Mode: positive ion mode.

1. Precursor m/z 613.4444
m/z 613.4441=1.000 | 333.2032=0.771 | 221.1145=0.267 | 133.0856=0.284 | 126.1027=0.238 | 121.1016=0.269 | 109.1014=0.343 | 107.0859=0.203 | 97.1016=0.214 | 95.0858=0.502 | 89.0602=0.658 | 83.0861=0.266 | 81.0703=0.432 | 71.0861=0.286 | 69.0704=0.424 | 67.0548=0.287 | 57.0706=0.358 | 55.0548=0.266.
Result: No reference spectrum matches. No confident formula. Low-mass fragments fit 121.1016 C9H13+, 109.1014 C8H13+, 107.0859 C8H11+, 97.1016 C7H13+, 95.0858 C7H11+, 89.0602 C4H9O2+, 83.0861 C6H11+, 81.0703 C6H9+, 71.0861 C5H11+, 69.0704 C5H9+, 67.0548 C5H7+, 55.0548 C4H7+. Commonly read as 89.0602 (polyethylene glycol unit), though other structures fit. Observed at 495 s.

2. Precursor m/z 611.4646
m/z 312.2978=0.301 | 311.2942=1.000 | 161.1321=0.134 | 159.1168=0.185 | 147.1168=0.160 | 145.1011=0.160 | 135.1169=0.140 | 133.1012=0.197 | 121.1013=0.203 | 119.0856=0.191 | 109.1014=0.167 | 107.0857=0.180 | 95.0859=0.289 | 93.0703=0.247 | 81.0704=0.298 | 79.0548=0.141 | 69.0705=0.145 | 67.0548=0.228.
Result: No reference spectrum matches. No confident formula. Low-mass fragments fit 161.1321 C12H17+, 159.1168 C12H15+, 147.1168 C11H15+, 145.1011 C11H13+, 135.1169 C10H15+, 133.1012 C10H13+, 121.1013 C9H13+, 119.0856 C9H11+, 109.1014 C8H13+, 107.0857 C8H11+, 95.0859 C7H11+, 93.0703 C7H9+, 81.0704 C6H9+, 79.0548 C6H7+, 69.0705 C5H9+, 67.0548 C5H7+. Observed at 501 s.

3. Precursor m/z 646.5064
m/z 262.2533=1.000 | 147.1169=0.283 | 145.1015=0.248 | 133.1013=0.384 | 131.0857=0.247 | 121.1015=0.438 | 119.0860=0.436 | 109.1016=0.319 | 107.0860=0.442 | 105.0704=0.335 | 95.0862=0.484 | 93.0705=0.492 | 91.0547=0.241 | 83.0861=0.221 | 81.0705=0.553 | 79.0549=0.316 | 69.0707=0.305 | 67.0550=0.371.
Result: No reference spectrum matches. No confident formula. Low-mass fragments fit 147.1169 C11H15+, 145.1015 C11H13+, 133.1013 C10H13+, 131.0857 C10H11+, 121.1015 C9H13+, 119.0860 C9H11+, 109.1016 C8H13+, 107.0860 C8H11+, 105.0704 C8H9+, 95.0862 C7H11+, 93.0705 C7H9+, 91.0547 C7H7+, 83.0861 C6H11+, 81.0705 C6H9+, 79.0549 C6H7+. Commonly read as 91.0547 (benzyl or tropylium), though other structures fit. Observed at 502 s.

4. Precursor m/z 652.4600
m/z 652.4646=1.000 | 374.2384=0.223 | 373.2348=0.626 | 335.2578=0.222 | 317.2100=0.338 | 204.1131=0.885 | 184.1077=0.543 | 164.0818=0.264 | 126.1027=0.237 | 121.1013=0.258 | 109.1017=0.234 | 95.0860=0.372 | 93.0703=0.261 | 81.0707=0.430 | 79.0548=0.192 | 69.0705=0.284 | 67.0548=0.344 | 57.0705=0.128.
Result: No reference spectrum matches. No confident formula. Low-mass fragments fit 121.1013 C9H13+, 109.1017 C8H13+, 95.0860 C7H11+, 93.0703 C7H9+, 79.0548 C6H7+, 69.0705 C5H9+, 67.0548 C5H7+, 57.0705 C4H9+. Observed at 502 s.

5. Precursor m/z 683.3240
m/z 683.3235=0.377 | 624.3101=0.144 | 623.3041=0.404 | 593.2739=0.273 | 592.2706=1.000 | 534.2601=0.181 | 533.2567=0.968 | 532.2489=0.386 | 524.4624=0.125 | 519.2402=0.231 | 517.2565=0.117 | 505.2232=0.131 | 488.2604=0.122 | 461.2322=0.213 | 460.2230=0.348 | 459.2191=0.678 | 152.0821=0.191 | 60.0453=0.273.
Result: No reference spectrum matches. No confident formula. Low-mass fragments fit 152.0821 C7H10N3O+. Observed at 503 s.

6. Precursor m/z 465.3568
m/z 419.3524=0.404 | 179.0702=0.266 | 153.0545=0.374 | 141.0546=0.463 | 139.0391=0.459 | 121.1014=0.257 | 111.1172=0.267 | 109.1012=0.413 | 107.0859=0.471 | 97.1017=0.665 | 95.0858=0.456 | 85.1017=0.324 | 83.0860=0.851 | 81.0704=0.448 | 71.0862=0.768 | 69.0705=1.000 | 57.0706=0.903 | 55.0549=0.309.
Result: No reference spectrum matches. No confident formula. Low-mass fragments fit 153.0545 C8H9O3+, 141.0546 C7H9O3+, 139.0391 C7H7O3+, 121.1014 C9H13+, 111.1172 C8H15+, 109.1012 C8H13+, 107.0859 C8H11+, 97.1017 C7H13+, 95.0858 C7H11+, 85.1017 C6H13+, 83.0860 C6H11+, 81.0704 C6H9+, 71.0862 C5H11+, 69.0705 C5H9+, 55.0549 C4H7+. Observed at 498 s.

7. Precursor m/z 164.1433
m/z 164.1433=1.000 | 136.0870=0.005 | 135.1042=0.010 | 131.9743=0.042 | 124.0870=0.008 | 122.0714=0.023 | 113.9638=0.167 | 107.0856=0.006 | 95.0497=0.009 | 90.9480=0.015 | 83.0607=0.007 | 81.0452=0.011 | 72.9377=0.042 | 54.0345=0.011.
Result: Likely inorganic or metal-containing ion. This scan alone may not settle the call. (p = 0.78). Observed at 496 s.

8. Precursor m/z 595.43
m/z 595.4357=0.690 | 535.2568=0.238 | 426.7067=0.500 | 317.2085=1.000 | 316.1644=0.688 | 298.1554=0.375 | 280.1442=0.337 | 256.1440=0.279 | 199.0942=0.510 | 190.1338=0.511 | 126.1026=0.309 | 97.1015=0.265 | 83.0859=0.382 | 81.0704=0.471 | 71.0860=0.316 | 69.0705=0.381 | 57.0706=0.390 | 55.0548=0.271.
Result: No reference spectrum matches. No confident formula. Low-mass fragments fit 97.1015 C7H13+, 83.0859 C6H11+, 81.0704 C6H9+, 71.0860 C5H11+, 69.0705 C5H9+, 57.0706 C4H9+, 55.0548 C4H7+. Observed at 495 s.

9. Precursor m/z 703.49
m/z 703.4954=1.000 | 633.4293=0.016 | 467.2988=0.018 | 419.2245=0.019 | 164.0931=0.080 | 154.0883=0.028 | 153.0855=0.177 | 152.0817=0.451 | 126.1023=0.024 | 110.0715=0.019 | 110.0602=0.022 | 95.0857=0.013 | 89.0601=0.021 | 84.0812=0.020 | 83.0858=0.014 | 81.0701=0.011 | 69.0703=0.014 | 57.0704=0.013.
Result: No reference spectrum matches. No confident formula. Low-mass fragments fit 164.0931 C7H10N5+, 152.0817 C7H10N3O+. Observed at 498 s.

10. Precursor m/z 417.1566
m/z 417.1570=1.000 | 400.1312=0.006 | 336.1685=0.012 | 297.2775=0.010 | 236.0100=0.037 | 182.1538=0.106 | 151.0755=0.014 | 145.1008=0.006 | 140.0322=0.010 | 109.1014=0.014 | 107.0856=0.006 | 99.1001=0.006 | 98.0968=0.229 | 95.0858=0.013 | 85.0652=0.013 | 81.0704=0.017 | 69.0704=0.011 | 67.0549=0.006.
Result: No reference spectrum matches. No confident formula. Low-mass fragments fit 109.1014 C8H13+, 98.0968 C6H12N+, 95.0858 C7H11+, 85.0652 C5H9O+, 81.0704 C6H9+. Observed at 498 s.

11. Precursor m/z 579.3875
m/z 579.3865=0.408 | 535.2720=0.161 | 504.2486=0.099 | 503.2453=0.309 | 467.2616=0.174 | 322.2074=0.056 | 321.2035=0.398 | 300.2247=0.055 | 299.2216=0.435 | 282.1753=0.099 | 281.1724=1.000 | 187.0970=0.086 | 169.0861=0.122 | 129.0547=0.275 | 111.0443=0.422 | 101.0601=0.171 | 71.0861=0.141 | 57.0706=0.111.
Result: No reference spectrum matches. No confident formula. Low-mass fragments fit 129.0547 C6H9O3+, 111.0443 C6H7O2+, 101.0601 C5H9O2+, 71.0861 C5H11+. Observed at 499 s.

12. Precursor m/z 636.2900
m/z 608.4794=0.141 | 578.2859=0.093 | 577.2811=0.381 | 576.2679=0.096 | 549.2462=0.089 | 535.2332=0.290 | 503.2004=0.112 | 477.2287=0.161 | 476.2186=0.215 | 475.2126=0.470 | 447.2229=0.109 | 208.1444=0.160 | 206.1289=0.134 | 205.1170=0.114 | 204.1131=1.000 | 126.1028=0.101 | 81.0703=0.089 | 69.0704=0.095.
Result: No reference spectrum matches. No confident formula. Low-mass fragments fit 81.0703 C6H9+, 69.0704 C5H9+. Observed at 495 s.

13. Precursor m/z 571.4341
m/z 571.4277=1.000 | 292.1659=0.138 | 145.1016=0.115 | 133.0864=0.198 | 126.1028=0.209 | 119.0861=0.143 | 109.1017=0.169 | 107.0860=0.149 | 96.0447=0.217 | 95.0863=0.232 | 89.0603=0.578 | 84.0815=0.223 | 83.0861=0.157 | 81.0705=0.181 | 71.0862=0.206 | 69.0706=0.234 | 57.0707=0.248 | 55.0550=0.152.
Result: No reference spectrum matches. No confident formula. Low-mass fragments fit 145.1016 C11H13+, 133.0864 C6H13O3+, 119.0861 C9H11+, 109.1017 C8H13+, 107.0860 C8H11+, 96.0447 C5H6NO+, 89.0603 C4H9O2+, 84.0815 C5H10N+, 83.0861 C6H11+, 81.0705 C6H9+, 71.0862 C5H11+. Commonly read as 133.0864 (polyethylene glycol unit), 89.0603 (polyethylene glycol unit), 84.0815 (lysine or pipecolate immonium), though other structures fit. Observed at 492 s.

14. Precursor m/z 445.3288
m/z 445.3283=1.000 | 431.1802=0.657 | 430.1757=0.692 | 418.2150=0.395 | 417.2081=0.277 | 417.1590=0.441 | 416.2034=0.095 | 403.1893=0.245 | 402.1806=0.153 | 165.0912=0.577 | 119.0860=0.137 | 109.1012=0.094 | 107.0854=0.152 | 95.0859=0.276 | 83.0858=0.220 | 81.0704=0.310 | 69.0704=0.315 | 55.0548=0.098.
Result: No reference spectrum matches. No confident formula. Low-mass fragments fit 119.0860 C9H11+, 109.1012 C8H13+, 107.0854 C8H11+, 95.0859 C7H11+, 83.0858 C6H11+, 81.0704 C6H9+, 69.0704 C5H9+, 55.0548 C4H7+. Observed at 495 s.

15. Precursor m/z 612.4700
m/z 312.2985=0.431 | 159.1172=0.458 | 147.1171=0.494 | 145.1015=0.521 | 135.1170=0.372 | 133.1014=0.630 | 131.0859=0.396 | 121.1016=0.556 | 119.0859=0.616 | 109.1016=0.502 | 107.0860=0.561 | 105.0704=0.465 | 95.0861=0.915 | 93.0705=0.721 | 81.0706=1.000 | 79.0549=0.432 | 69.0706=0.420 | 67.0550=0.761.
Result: The ion is C39H63O5+. What was isolated is the M+1 isotope of that ion. (p = 0.90). Observed at 502 s.

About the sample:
Species: Euphorbiaceae
Acquired on: Q-Exactive Plus
Preparation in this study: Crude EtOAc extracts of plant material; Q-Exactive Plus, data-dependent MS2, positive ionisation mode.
Extract: ethyl acetate
Material: plant crude extract
Method: Q-Exactive Plus, ddMS2, positive mode
Setting: New Caledonia
Study: New Caledonian Euphorbiaceae part1
Tags: euphorbiaceae, new-caledonia
